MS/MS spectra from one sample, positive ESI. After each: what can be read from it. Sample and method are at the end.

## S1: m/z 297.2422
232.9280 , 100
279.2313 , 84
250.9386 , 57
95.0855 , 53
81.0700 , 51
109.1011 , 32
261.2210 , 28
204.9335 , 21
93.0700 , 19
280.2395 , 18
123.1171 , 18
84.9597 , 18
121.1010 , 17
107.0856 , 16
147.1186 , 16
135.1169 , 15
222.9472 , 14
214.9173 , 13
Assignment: Composition C18H33O3+; not identified further. It comes off at 3.7 min.
Assigned peaks: 81.0700 C6H9+; 93.0700 C7H9+; 95.0855 C7H11+; 107.0856 C8H11+; 109.1011 C8H13+; 121.1010 C9H13+; 123.1171 C9H15+; 135.1169 C10H15+; 261.2210 C18H29O+ loss of 2 H2O; 279.2313 C18H31O2+ loss of H2O

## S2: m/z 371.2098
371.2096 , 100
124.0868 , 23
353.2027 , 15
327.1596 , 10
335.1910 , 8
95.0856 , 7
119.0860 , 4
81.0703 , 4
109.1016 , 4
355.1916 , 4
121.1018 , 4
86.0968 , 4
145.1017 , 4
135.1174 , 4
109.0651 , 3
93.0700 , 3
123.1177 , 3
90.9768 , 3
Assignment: By mass alone: 145.1017 C11H13+, 135.1174 C10H15+, 123.1177 C9H15+, 121.1018 C9H13+, 119.0860 C9H11+, 109.1016 C8H13+, 95.0856 C7H11+, 93.0700 C7H9+, 86.0968 C5H12N+, 81.0703 C6H9+. It comes off at 3.7 min.

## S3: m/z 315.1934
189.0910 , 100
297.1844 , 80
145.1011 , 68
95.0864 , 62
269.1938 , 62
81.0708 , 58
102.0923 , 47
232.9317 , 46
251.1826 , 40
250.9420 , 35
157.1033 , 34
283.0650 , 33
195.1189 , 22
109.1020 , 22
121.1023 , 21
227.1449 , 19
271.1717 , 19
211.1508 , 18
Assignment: By mass alone: 145.1011 C11H13+, 109.1020 C8H13+, 102.0923 C5H12NO+, 95.0864 C7H11+, 81.0708 C6H9+. It comes off at 3.8 min.

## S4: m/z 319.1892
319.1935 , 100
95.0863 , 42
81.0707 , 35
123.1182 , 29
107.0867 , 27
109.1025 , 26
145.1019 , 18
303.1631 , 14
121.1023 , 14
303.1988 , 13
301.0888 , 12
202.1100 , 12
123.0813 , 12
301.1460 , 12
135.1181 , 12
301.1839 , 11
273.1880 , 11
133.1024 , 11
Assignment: By mass alone: 145.1019 C11H13+, 123.0813 C8H11O+, 95.0863 C7H11+, 81.0707 C6H9+. It comes off at 3.8 min.

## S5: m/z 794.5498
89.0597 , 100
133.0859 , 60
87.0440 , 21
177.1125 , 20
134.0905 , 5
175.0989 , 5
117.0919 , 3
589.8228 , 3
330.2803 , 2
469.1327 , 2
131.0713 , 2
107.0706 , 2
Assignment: By mass alone: 89.0597 C4H9O2+, 87.0440 C4H7O2+. It comes off at 3.8 min.

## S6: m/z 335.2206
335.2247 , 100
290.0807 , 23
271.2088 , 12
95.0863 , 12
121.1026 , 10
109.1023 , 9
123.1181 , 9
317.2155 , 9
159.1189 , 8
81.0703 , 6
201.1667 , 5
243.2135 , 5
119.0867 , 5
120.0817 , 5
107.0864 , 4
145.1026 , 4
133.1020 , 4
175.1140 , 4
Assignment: By mass alone: 133.1020 C10H13+, 120.0817 C8H10N+, 109.1023 C8H13+, 107.0864 C8H11+, 95.0863 C7H11+, 81.0703 C6H9+. It comes off at 3.9 min.

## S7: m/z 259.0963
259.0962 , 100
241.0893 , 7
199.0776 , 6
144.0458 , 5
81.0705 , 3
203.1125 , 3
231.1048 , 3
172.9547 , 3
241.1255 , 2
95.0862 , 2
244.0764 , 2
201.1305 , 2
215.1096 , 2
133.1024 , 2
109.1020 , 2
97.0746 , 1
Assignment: Ion formula probably C15H15O4+. A better scan would help confirm this. It comes off at 3.9 min.

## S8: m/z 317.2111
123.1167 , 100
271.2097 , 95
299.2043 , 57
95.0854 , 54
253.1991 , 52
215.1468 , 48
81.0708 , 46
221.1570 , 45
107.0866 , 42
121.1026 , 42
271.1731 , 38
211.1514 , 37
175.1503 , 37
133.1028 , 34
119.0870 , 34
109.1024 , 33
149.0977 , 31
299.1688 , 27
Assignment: By mass alone: 123.1167 C9H15+, 107.0866 C8H11+, 95.0854 C7H11+, 81.0708 C6H9+. It comes off at 3.9 min.

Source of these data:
Organism: Zea mays with Bacillus subtilis
Acquired on: Q-Exactive
Preparation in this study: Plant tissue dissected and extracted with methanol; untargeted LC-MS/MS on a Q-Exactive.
Run details: material: corn plant tissue; extract: methanol; treatment: Bacillus subtilis inoculation
Study: Corn-Bacillus Interaction V
